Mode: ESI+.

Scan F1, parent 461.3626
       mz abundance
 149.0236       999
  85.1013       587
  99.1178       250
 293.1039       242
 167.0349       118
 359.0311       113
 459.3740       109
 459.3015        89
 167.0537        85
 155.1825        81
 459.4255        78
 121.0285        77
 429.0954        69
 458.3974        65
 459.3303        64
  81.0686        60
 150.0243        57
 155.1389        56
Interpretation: Ion C29H49O4+, likely [M+H]+ of C29H48O4; structure open. (p = 0.85). Observed at 8.3 min.
Peaks:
- 149.0236 C8H5O3+
- 121.0285 C7H5O2+
- 85.1013 C6H13+

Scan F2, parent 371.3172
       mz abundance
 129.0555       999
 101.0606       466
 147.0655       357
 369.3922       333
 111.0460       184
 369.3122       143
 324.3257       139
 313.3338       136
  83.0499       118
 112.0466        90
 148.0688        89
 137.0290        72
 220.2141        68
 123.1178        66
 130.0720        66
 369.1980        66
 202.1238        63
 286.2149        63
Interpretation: Ion formula C22H43O4+; adduct and structure open. Observed at 8.3 min.

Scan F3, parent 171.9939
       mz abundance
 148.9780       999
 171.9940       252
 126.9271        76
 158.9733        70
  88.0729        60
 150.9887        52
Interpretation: Reads as inorganic or metal-containing ion. This scan alone may not settle the call. (p = 0.78). Observed at 8.4 min.

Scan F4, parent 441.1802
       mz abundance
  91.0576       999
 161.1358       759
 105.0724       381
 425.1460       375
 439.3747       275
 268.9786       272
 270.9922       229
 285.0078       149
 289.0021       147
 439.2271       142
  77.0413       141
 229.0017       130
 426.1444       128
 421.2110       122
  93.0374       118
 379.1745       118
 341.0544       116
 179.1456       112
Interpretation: Not annotated. Observed at 8.4 min.

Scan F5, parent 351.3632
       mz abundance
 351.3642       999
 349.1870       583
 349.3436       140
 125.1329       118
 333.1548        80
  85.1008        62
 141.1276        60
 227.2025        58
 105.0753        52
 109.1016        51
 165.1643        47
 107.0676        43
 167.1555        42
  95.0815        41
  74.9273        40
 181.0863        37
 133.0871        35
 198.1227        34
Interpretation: No annotation. Observed at 8.5 min.

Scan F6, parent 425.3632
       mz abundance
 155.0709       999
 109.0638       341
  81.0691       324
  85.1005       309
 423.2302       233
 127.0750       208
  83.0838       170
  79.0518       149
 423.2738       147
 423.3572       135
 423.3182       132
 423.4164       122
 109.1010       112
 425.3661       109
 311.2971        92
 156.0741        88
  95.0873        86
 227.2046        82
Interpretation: [M+H]+ of C26H48O4; best candidate, uncertain: DINCH, CC(C)CCCCCCOC(=O)C1CCCCC1C(=O)OCCCCCCC(C)C. (p = 0.57). Observed at 8.5 min.
Peaks:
- 425.3661 C26H49O4+ precursor
- 155.0709 C8H11O3+
- 127.0750 C7H11O2+
- 109.1010 C8H13+
- 109.0638 C7H9O+
- 85.1005 C6H13+
- 81.0691 C6H9+
Possible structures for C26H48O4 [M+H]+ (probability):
- DINCH, CC(C)CCCCCCOC(=O)C1CCCCC1C(=O)OCCCCCCC(C)C (0.57)
- dinonyl cyclohexane-1,2-dicarboxylate, CCCCCCCCCOC(=O)C1CCCCC1C(=O)OCCCCCCCCC (0.13)
- other (0.30)

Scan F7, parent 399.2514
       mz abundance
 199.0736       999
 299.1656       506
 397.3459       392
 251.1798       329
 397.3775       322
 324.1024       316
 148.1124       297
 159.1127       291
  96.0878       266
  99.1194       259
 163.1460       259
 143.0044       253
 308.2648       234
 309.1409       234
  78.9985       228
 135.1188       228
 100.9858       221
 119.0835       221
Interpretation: [M+H]+ of C18H39O7P; best candidate, uncertain: Tri(butoxyethyl)phosphate, CCCCOCCOP(=O)(OCCOCCCC)OCCOCCCC. Observed at 8.6 min.

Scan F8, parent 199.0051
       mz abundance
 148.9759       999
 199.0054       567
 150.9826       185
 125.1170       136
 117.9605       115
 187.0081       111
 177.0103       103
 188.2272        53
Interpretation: Reads as inorganic or metal-containing ion. This scan alone may not settle the call. (p = 0.77). Observed at 8.6 min.

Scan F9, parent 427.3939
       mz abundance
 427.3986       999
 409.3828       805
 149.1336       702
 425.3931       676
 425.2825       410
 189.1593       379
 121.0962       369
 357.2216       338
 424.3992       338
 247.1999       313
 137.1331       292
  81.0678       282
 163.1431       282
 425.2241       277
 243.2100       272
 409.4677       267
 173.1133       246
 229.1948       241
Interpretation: Losses from the precursor: H2O to 409.3828. Observed at 8.9 min.

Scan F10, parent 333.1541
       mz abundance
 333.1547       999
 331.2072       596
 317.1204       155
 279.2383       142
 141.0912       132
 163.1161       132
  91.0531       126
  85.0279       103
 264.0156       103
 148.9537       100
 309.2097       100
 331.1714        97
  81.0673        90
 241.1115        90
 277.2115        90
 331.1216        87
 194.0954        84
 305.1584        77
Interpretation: Losses from the precursor: CO to 305.1584. Observed at 8.9 min.

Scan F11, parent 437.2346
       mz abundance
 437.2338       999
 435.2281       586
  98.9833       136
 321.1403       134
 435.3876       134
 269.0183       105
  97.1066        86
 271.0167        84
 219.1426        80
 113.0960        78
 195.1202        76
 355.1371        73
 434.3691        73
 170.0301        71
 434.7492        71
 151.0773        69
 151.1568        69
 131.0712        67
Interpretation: Unknown. Observed at 9.0 min.

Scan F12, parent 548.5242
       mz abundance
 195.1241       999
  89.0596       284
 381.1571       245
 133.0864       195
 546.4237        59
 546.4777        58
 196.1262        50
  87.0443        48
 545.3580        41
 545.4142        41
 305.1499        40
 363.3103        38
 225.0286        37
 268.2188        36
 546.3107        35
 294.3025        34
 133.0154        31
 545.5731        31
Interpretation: Not annotated. Observed at 9.0 min.

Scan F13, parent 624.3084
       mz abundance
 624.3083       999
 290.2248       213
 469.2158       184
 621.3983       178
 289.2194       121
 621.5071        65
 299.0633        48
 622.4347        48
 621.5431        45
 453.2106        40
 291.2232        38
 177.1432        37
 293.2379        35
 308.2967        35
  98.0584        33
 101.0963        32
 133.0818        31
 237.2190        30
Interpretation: No annotation. Observed at 9.1 min.

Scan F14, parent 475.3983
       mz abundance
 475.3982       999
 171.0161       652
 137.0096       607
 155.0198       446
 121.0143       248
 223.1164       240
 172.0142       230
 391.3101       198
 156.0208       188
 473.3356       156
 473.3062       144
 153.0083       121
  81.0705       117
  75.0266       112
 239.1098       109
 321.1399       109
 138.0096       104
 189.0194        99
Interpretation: No confident match or formula. Observed at 9.2 min.

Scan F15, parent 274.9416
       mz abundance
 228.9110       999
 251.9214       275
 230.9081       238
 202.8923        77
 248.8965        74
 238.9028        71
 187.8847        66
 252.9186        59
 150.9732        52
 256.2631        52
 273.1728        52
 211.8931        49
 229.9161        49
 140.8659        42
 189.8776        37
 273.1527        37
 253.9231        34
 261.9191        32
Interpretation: Reads as inorganic or metal-containing ion. (p = 0.80). Observed at 9.4 min.

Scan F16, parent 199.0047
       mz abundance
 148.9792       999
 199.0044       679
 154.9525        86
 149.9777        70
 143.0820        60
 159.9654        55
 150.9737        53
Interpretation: Reads as inorganic or metal-containing ion. (p = 0.80). Observed at 9.4 min.

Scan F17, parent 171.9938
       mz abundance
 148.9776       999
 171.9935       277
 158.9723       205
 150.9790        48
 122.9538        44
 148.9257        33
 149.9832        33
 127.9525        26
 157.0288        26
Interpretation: Reads as inorganic or metal-containing ion. (p = 0.80). Observed at 9.5 min.

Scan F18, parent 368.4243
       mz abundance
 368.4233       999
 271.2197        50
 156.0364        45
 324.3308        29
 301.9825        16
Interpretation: Best ion formula, uncertain: C25H54N+. Observed at 9.9 min.

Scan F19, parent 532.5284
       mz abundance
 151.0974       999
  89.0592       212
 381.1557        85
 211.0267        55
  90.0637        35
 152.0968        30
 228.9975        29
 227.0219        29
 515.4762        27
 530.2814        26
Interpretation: Best ion formula, uncertain: C32H70NO4+. This scan alone may not settle the call. Observed at 9.9 min.

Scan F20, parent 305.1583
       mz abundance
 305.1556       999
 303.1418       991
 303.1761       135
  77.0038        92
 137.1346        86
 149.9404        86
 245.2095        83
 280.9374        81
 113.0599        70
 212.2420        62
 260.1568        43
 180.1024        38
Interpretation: Ranked ion formulas (unconfirmed): C14H25O7+ (score 0.13, explains 34%). Observed at 10.0 min.

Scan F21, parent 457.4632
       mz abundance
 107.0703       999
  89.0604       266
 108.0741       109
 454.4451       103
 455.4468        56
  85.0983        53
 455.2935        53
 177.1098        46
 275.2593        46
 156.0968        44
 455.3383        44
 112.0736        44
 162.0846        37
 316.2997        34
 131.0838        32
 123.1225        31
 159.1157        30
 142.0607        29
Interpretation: Ranked ion formulas (unconfirmed): C29H61O3+ (score 0.47, explains 43%). Observed at 10.0 min.

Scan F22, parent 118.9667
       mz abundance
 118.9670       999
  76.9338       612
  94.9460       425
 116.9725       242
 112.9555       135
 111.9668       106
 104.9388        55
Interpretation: Reads as inorganic or metal-containing ion. (p = 0.80). Observed at 10.1 min.

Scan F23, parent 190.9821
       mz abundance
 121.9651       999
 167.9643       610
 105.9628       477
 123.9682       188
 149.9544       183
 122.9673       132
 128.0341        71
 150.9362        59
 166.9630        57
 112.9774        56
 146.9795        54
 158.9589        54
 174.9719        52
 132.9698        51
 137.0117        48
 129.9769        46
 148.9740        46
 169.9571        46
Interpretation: Reads as inorganic or metal-containing ion. (p = 0.80). Observed at 10.6 min.

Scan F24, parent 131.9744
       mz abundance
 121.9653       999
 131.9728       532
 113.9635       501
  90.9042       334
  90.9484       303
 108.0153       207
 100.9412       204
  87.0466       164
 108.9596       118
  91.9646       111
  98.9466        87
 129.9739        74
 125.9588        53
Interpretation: Likely iron adduct ion: FeC2H6NO2+. (p = 0.97). Observed at 11.3 min.

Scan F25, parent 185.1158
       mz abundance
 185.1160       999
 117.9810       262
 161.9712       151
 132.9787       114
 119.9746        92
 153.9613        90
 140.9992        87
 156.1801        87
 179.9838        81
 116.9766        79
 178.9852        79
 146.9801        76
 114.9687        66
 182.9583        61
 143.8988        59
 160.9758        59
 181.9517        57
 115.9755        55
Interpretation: Best ion formula, uncertain: C10H17O3+. This spectrum alone may not be enough to confirm it. Observed at 11.5 min.

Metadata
Acquired on: maXis
Study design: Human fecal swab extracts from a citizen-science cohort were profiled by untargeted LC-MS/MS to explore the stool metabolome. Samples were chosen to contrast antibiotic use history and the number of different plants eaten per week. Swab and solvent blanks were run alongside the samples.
Run type: blank
Data set: AMG 500 09202016
